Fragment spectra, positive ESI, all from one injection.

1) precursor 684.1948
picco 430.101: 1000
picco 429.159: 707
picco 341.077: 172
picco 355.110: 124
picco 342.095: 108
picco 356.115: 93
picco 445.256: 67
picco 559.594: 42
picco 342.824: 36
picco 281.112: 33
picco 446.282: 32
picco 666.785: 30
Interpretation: Reads as siloxane background ion. This scan alone may not settle the call. Confidence 0.93. Retention time: 3680 s.

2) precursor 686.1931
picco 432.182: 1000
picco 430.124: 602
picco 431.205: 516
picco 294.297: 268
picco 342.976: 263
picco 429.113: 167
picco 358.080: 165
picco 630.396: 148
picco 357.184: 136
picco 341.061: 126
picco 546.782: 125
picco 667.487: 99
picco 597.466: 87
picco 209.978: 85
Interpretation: Ion formula probably C29H36NO18+. Confidence 0.55. Retention time: 3681 s.
Assigned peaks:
m/z 432.182 C26H26NO5+
m/z 431.205 C24H31O7+
m/z 430.124 C22H22O9+•
m/z 429.113 C14H23NO14+•
m/z 357.184 C25H25O2+

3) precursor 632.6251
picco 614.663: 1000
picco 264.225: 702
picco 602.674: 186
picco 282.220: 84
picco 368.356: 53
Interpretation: Ion formula probably C42H80NO2+. The selected precursor is its M+2 isotope peak. Retention time: 3751 s.

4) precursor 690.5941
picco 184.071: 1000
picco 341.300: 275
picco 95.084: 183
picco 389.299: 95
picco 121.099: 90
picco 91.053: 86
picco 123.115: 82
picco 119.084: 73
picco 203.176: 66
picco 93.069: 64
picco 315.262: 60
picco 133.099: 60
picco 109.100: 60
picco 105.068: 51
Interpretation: Reads as inorganic or metal-containing ion. This scan alone may not settle the call. Confidence 0.77. Retention time: 3807 s.

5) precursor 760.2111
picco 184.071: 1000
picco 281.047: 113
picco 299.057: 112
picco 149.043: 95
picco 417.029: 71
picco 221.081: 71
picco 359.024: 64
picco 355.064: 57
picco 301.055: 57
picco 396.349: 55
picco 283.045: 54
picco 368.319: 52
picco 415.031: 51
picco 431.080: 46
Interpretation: Reads as siloxane background ion. Confidence 0.95. Retention time: 3824 s.

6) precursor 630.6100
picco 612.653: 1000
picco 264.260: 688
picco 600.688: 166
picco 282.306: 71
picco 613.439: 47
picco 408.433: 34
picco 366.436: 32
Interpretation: Reads as inorganic or metal-containing ion. This scan alone may not settle the call. Confidence 0.74. Retention time: 3829 s.

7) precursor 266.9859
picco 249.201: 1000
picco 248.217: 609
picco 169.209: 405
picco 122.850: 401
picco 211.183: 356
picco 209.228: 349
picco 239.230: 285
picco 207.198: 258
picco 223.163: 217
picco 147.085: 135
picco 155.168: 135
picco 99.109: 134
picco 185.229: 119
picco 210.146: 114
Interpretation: Reads as inorganic or metal-containing ion. This scan alone may not settle the call. Confidence 0.78. Retention time: 3831 s.

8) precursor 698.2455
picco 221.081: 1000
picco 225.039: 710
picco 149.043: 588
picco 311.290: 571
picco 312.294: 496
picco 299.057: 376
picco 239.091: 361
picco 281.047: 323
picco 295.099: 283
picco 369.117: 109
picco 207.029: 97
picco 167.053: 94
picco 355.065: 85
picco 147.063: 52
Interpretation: Reads as siloxane background ion. Confidence 0.95. Retention time: 3839 s.

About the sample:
Species: Homo sapiens
Acquired on: LTQ Orbitrap Velos
Preparation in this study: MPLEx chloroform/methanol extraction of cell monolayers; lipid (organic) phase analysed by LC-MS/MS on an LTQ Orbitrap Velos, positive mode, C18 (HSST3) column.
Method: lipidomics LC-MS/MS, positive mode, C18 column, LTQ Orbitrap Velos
Treatment: pandemic H1N1 influenza virus (Cal04)
Extract: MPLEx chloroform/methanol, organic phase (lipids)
Strain: Calu-3
Material: cultured lung cells, lipid extract
Time: 0 h
Project: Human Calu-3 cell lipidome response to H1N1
Tags: omics, lipidomics, H7N9
MassIVE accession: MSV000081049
